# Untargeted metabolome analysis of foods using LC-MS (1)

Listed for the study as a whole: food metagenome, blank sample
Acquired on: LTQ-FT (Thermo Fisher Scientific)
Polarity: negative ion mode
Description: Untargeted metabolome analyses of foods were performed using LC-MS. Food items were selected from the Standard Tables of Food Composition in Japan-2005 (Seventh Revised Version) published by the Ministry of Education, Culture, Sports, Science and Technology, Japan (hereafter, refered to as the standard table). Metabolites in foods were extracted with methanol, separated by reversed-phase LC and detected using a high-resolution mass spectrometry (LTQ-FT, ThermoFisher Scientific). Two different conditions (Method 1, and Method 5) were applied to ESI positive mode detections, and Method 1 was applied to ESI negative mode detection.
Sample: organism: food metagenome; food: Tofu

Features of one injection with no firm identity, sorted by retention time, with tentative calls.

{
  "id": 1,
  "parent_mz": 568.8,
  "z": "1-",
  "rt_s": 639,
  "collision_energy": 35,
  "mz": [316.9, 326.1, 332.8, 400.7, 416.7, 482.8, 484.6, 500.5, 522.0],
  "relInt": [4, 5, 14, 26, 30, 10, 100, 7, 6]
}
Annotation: Likely inorganic or metal-containing ion.

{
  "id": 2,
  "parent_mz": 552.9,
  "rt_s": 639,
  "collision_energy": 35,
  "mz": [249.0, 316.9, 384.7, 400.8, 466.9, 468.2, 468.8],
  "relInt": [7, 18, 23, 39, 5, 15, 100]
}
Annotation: Likely inorganic or metal-containing ion.

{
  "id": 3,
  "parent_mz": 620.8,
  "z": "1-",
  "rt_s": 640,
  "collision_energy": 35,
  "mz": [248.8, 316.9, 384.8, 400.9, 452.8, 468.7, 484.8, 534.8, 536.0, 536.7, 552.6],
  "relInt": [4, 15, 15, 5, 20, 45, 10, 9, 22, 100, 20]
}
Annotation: Likely inorganic or metal-containing ion.

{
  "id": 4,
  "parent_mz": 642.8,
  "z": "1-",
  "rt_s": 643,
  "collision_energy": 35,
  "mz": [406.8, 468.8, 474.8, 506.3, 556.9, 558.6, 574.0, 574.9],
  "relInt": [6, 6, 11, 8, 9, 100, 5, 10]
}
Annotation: Likely inorganic or metal-containing ion.

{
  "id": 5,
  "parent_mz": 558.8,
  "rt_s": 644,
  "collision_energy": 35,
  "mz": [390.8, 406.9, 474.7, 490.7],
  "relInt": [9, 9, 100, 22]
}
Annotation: Likely inorganic or metal-containing ion.

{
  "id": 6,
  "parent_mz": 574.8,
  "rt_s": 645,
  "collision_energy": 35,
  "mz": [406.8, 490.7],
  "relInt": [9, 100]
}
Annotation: Likely inorganic or metal-containing ion.

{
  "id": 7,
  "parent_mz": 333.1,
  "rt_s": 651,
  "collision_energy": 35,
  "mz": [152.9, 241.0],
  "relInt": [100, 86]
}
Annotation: Likely inorganic or metal-containing ion.

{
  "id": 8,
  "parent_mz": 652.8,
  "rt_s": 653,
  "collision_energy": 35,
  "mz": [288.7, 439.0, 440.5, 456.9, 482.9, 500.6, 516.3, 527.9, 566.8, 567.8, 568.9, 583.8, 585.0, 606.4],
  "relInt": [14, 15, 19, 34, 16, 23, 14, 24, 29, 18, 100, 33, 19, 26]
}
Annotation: Likely inorganic or metal-containing ion.

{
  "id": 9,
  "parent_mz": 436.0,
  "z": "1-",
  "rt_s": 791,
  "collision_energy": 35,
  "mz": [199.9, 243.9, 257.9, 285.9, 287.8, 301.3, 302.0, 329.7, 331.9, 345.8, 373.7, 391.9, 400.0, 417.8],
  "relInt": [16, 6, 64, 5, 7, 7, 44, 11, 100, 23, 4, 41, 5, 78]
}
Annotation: Likely inorganic or metal-containing ion.

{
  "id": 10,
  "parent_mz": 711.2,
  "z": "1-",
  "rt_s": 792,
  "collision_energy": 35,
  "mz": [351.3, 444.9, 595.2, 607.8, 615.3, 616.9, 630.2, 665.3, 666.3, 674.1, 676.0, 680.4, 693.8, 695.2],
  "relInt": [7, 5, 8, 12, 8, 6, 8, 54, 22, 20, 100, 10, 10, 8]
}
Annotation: Tentative composition C25H43O23-.

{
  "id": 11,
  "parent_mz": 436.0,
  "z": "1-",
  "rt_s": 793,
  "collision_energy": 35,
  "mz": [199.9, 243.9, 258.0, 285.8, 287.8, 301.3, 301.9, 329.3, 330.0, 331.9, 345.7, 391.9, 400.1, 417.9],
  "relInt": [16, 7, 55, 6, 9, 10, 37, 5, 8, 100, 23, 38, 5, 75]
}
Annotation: Likely inorganic or metal-containing ion.

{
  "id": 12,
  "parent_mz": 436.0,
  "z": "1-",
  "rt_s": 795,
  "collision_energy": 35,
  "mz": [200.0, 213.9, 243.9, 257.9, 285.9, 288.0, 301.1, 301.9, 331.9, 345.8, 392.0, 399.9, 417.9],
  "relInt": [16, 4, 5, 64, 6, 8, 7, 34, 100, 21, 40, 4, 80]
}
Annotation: Likely inorganic or metal-containing ion.

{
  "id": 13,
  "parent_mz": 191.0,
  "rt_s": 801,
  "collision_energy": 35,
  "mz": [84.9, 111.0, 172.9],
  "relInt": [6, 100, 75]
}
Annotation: Likely inorganic or metal-containing ion. A better scan would help confirm this.

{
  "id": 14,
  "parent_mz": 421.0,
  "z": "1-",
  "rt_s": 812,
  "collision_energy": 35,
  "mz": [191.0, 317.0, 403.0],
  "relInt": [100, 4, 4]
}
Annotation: Likely inorganic or metal-containing ion. A better scan would help confirm this.

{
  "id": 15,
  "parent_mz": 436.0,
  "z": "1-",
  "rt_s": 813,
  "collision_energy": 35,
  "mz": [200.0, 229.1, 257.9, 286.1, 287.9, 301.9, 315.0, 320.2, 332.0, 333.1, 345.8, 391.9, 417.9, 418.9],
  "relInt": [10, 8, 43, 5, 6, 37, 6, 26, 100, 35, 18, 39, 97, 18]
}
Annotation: Likely inorganic or metal-containing ion.
